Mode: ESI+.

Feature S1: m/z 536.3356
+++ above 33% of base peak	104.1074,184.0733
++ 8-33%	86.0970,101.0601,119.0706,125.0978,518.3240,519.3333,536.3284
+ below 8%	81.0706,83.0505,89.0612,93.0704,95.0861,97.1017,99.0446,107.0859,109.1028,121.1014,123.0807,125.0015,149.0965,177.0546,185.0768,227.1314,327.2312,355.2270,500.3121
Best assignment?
A weak lead: LPC 18:2;O, C26H50NO8P, [M+H]+. (p = 0.79). RT 4.4 min.
Peaks:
- 81.0706 = C6H9+
- 86.0970 = C5H12N+
- 93.0704 = C7H9+
- 95.0861 = C7H11+
- 97.1017 = C7H13+
- 101.0601 = C5H9O2+
- 104.1074 = C5H14NO+
- 107.0859 = C8H11+
- 119.0706 = C5H11O3+
- 123.0807 = C8H11O+
- 177.0546 = C10H9O3+
- 184.0733 = C5H15NO4P+
- 355.2270 = C23H31O3+
- 518.3240 = C26H49NO7P+

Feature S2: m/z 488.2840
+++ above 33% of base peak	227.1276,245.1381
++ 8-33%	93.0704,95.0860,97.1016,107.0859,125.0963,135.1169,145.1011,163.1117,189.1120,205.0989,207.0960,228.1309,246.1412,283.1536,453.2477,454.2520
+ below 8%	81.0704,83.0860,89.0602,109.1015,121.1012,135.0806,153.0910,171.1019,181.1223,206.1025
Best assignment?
Precursor loses H2O + NH3 to 453.2477. Fragments with one fitting formula: 171.1019 C9H15O3+, 145.1011 C11H13+, 135.1169 C10H15+, 125.0963 C8H13O+, 121.1012 C9H13+, 109.1015 C8H13+, 107.0859 C8H11+, 97.1016 C7H13+, 95.0860 C7H11+, 93.0704 C7H9+, 89.0602 C4H9O2+, 81.0704 C6H9+. Formula: undetermined. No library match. RT 4.4 min.

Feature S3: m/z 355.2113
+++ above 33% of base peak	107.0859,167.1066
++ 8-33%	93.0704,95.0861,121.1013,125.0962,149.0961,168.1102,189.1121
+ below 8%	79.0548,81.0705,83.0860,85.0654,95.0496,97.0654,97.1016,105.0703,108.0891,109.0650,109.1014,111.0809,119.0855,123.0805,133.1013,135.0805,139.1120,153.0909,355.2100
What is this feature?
Ion C19H31O6+, likely [M+H]+ of C19H30O6; structure open. (p = 0.87). RT 4.4 min.
Peaks:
- 81.0705 = C6H9+
- 85.0654 = C5H9O+
- 93.0704 = C7H9+
- 95.0861 = C7H11+
- 97.1016 = C7H13+
- 107.0859 = C8H11+
- 109.0650 = C7H9O+
- 109.1014 = C8H13+
- 111.0809 = C7H11O+
- 119.0855 = C9H11+
- 121.1013 = C9H13+
- 123.0805 = C8H11O+
- 125.0962 = C8H13O+
- 149.0961 = C10H13O+
- 153.0909 = C9H13O2+
- 167.1066 = C10H15O2+
- 189.1121 = C9H17O4+
- 355.2100 = C19H31O6+ (precursor)

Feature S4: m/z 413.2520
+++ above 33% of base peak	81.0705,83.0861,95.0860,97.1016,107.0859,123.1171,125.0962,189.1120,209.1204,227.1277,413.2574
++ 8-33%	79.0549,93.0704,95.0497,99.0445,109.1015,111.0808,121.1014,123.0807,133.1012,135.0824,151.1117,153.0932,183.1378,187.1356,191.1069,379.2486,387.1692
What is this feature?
Ion formula probably C22H37O7+. (p = 0.64). RT 4.4 min.
Peaks:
- 79.0549 = C6H7+
- 81.0705 = C6H9+
- 83.0861 = C6H11+
- 93.0704 = C7H9+
- 95.0497 = C6H7O+
- 95.0860 = C7H11+
- 97.1016 = C7H13+
- 99.0445 = C5H7O2+
- 107.0859 = C8H11+
- 109.1015 = C8H13+
- 111.0808 = C7H11O+
- 121.1014 = C9H13+
- 123.0807 = C8H11O+
- 123.1171 = C9H15+
- 125.0962 = C8H13O+
- 133.1012 = C10H13+
- 151.1117 = C10H15O+
- 183.1378 = C11H19O2+
- 189.1120 = C9H17O4+
- 191.1069 = C12H15O2+
- 227.1277 = C12H19O4+
- 413.2574 = C22H37O7+ (precursor)

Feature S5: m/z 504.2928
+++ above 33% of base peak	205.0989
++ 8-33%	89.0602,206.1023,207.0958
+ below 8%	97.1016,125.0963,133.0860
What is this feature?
Fragments with one fitting formula: 133.0860 C6H13O3+, 89.0602 C4H9O2+. Formula: undetermined. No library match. RT 4.4 min.

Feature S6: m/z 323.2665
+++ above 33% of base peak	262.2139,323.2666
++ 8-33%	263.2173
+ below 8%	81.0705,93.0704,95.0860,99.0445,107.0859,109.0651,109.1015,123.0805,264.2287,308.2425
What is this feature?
Likely lauramidopropyl dimethylamine oxide, CCCCCCCCCCCC(=O)NCCC[N+](C)(C)[O-] or a close isomer (C17H36N2O2, [M+Na]+). Likely class: Fatty Acyls. This ion alone may not settle the call. (p = 0.71). RT 4.4 min.
Peaks:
- 107.0859 = C8H11+
- 262.2139 = C15H29NNaO+
- 323.2666 = C17H36N2NaO2+ (precursor)

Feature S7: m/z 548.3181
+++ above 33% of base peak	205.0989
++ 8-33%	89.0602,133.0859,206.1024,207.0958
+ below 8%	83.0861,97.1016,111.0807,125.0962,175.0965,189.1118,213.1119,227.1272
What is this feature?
Fragments with one fitting formula: 125.0962 C8H13O+, 97.1016 C7H13+, 89.0602 C4H9O2+, 83.0861 C6H11+. Formula: undetermined. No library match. RT 4.4 min.

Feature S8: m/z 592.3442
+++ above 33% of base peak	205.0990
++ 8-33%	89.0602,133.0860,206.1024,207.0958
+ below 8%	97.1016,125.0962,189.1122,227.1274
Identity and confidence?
Ion C26H55ClNO11+, likely [M+NH4]+ of C26H51ClO11; structure open. (p = 0.89). RT 4.4 min.
Peaks:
- 89.0602 = C4H9O2+
- 97.1016 = C7H13+
- 125.0962 = C8H13O+
- 133.0860 = C6H13O3+
- 205.0990 = C10H18ClO2+
- 227.1274 = C12H19O4+
Chance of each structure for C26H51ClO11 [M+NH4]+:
- 21% O=C(CCCCCCCCl)OCCOCCOCCOCCOCCOCCOCCOCCOCCO (in silico)
- 79% other

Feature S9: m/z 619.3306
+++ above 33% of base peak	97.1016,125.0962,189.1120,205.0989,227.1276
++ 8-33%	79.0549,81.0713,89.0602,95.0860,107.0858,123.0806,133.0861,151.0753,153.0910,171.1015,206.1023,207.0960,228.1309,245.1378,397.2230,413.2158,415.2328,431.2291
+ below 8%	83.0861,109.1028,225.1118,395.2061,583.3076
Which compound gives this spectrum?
Ion formula probably C30H51O13+. This ion alone may not settle the call. (p = 0.77). RT 4.5 min.
Peaks:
- 79.0549 = C6H7+
- 83.0861 = C6H11+
- 89.0602 = C4H9O2+
- 95.0860 = C7H11+
- 97.1016 = C7H13+
- 107.0858 = C8H11+
- 123.0806 = C8H11O+
- 125.0962 = C8H13O+
- 133.0861 = C6H13O3+
- 151.0753 = C9H11O2+
- 153.0910 = C9H13O2+
- 171.1015 = C9H15O3+
- 189.1120 = C9H17O4+
- 225.1118 = C12H17O4+
- 227.1276 = C12H19O4+
- 245.1378 = C12H21O5+
- 395.2061 = C21H31O7+
- 397.2230 = C21H33O7+
- 413.2158 = C21H33O8+
- 415.2328 = C21H35O8+
- 431.2291 = C21H35O9+

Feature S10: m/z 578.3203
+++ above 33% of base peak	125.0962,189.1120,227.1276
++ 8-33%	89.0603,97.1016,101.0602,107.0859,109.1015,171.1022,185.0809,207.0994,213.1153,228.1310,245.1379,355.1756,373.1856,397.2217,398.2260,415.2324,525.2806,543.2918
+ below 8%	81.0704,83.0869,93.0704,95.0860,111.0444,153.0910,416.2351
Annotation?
Ion formula probably C27H48NO12+. A better scan would help confirm this. (p = 0.71). RT 4.5 min.
Peaks:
- 81.0704 = C6H9+
- 89.0603 = C4H9O2+
- 93.0704 = C7H9+
- 95.0860 = C7H11+
- 97.1016 = C7H13+
- 101.0602 = C5H9O2+
- 107.0859 = C8H11+
- 109.1015 = C8H13+
- 111.0444 = C6H7O2+
- 125.0962 = C8H13O+
- 153.0910 = C9H13O2+
- 171.1022 = C9H15O3+
- 185.0809 = C9H13O4+
- 189.1120 = C9H17O4+
- 213.1153 = C14H15NO+•
- 227.1276 = C12H19O4+
- 245.1379 = C12H21O5+
- 355.1756 = C18H27O7+
- 373.1856 = C18H29O8+
- 397.2217 = C21H33O7+
- 415.2324 = C21H35O8+

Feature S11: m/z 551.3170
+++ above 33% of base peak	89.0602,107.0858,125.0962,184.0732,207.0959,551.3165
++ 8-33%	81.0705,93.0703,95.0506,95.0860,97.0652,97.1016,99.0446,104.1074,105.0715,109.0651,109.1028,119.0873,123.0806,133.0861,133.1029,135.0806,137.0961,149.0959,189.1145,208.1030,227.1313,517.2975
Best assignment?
Fragments with one fitting formula: 135.0806 C9H11O+, 133.0861 C6H13O3+, 125.0962 C8H13O+, 123.0806 C8H11O+, 109.0651 C7H9O+, 107.0858 C8H11+, 104.1074 C5H14NO+, 99.0446 C5H7O2+, 97.1016 C7H13+, 97.0652 C6H9O+, 95.0860 C7H11+, 93.0703 C7H9+, 89.0602 C4H9O2+, 81.0705 C6H9+. Commonly read as 133.0861 (polyethylene glycol unit), 104.1074 (choline), 89.0602 (polyethylene glycol unit), though other structures fit. Formula: undetermined. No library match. RT 4.5 min.

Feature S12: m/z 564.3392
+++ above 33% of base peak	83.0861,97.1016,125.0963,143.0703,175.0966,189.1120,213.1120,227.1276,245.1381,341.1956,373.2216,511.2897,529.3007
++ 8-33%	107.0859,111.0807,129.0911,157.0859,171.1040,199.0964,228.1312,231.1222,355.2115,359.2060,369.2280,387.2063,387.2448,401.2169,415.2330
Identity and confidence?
Ion formula probably C27H50NO11+. RT 4.5 min.
Peaks:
- 83.0861 = C6H11+
- 97.1016 = C7H13+
- 107.0859 = C8H11+
- 111.0807 = C7H11O+
- 125.0963 = C8H13O+
- 129.0911 = C7H13O2+
- 143.0703 = C7H11O3+
- 157.0859 = C8H13O3+
- 171.1040 = C12H13N+•
- 175.0966 = C8H15O4+
- 189.1120 = C9H17O4+
- 199.0964 = C10H15O4+
- 213.1120 = C11H17O4+
- 227.1276 = C12H19O4+
- 231.1222 = C11H19O5+
- 245.1381 = C12H21O5+
- 341.1956 = C18H29O6+
- 355.2115 = C19H31O6+
- 359.2060 = C18H31O7+
- 369.2280 = C20H33O6+
- 373.2216 = C19H33O7+
- 401.2169 = C20H33O8+
- 415.2330 = C21H35O8+
- 511.2897 = C27H43O9+
- 529.3007 = C27H45O10+

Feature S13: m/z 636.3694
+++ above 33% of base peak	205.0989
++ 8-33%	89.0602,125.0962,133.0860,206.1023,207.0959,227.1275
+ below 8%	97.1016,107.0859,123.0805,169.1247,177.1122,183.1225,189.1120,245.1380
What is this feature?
Fragments with one fitting formula: 133.0860 C6H13O3+, 125.0962 C8H13O+, 97.1016 C7H13+, 89.0602 C4H9O2+. Commonly read as 89.0602 (polyethylene glycol unit), though other structures fit. Formula: undetermined. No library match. RT 4.5 min.

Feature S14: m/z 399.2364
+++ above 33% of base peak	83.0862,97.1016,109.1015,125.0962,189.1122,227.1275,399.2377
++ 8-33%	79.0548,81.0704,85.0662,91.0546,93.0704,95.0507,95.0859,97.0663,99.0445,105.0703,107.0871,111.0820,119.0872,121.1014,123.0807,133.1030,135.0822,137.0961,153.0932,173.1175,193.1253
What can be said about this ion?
Ion C21H35O7+, likely [M+H]+ of C21H34O7; structure open. (p = 0.71). RT 4.5 min.
Peaks:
- 79.0548 = C6H7+
- 81.0704 = C6H9+
- 83.0862 = C6H11+
- 91.0546 = C7H7+
- 93.0704 = C7H9+
- 95.0859 = C7H11+
- 97.1016 = C7H13+
- 99.0445 = C5H7O2+
- 105.0703 = C8H9+
- 109.1015 = C8H13+
- 121.1014 = C9H13+
- 123.0807 = C8H11O+
- 125.0962 = C8H13O+
- 137.0961 = C9H13O+
- 173.1175 = C9H17O3+
- 189.1122 = C9H17O4+
- 227.1275 = C12H19O4+
- 399.2377 = C21H35O7+ (precursor)

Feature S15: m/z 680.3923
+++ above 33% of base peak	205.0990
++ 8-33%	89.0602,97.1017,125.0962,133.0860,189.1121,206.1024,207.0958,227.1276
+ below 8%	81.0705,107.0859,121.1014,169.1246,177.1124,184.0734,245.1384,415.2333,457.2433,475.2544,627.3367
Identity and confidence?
Fragments with one fitting formula: 133.0860 C6H13O3+, 125.0962 C8H13O+, 97.1017 C7H13+, 89.0602 C4H9O2+. Commonly read as 89.0602 (polyethylene glycol unit), though other structures fit. Formula: undetermined. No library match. RT 4.5 min.

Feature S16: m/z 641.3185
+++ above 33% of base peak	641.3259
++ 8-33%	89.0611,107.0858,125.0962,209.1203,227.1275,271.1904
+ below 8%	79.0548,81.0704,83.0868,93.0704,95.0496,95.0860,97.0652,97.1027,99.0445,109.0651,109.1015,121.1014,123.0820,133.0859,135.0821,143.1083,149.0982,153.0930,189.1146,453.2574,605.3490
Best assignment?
Fragments with one fitting formula: 125.0962 C8H13O+, 121.1014 C9H13+, 109.1015 C8H13+, 109.0651 C7H9O+, 107.0858 C8H11+, 99.0445 C5H7O2+, 97.0652 C6H9O+, 95.0860 C7H11+, 95.0496 C6H7O+, 93.0704 C7H9+, 81.0704 C6H9+, 79.0548 C6H7+. Formula: undetermined. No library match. RT 4.5 min.

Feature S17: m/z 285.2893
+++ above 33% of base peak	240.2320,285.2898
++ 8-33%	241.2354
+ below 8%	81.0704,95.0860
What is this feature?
Likely N-[3-(Dimethylamino)propyl]dodecanamide, CCCCCCCCCCCC(=O)NCCCN(C)C or a close isomer (C17H36N2O, [M+H]+). Likely class: Fatty Acyls. (p = 0.89). RT 4.5 min.
Peaks:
- 95.0860 = C7H11+
- 240.2320 = C15H30NO+
- 285.2898 = C17H37N2O+ (precursor)
Chance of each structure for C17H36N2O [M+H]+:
- 89% N-[3-(Dimethylamino)propyl]dodecanamide, CCCCCCCCCCCC(=O)NCCCN(C)C
- 11% other

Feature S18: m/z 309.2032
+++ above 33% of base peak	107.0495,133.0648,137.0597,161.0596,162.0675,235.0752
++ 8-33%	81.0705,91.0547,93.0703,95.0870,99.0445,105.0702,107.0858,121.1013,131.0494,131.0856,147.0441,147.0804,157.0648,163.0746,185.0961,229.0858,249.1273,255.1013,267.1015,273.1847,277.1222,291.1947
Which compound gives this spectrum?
Ion formula probably C18H29O4+. (p = 0.79). RT 4.5 min.
Peaks:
- 81.0705 = C6H9+
- 91.0547 = C7H7+
- 93.0703 = C7H9+
- 99.0445 = C5H7O2+
- 105.0702 = C8H9+
- 107.0495 = C7H7O+
- 107.0858 = C8H11+
- 121.1013 = C9H13+
- 131.0494 = C9H7O+
- 131.0856 = C10H11+
- 133.0648 = C9H9O+
- 137.0597 = C8H9O2+
- 147.0441 = C9H7O2+
- 147.0804 = C10H11O+
- 157.0648 = C11H9O+
- 161.0596 = C10H9O2+
- 162.0675 = C10H10O2+•
- 163.0746 = C10H11O2+
- 273.1847 = C18H25O2+
- 291.1947 = C18H27O3+

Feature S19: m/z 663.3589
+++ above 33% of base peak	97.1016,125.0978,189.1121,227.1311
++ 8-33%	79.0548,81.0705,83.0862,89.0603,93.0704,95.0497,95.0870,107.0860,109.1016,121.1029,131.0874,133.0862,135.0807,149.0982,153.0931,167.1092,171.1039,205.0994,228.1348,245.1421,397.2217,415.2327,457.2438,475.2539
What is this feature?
Ion C32H55O14+, likely [M+H]+ of C32H54O14; structure open. A better scan would help confirm this. (p = 0.77). RT 4.5 min.
Peaks:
- 79.0548 = C6H7+
- 81.0705 = C6H9+
- 83.0862 = C6H11+
- 89.0603 = C4H9O2+
- 93.0704 = C7H9+
- 95.0497 = C6H7O+
- 97.1016 = C7H13+
- 107.0860 = C8H11+
- 109.1016 = C8H13+
- 133.0862 = C6H13O3+
- 135.0807 = C9H11O+
- 189.1121 = C9H17O4+
- 397.2217 = C21H33O7+
- 415.2327 = C21H35O8+
- 457.2438 = C23H37O9+
- 475.2539 = C23H39O10+

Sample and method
Listed for the study as a whole: Homo sapiens, environmental samples
Instrument: Orbitrap (Q-Exactive)
Study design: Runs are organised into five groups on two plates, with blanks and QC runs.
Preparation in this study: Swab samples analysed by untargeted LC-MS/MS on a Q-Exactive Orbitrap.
This injection: material: swab
Accession: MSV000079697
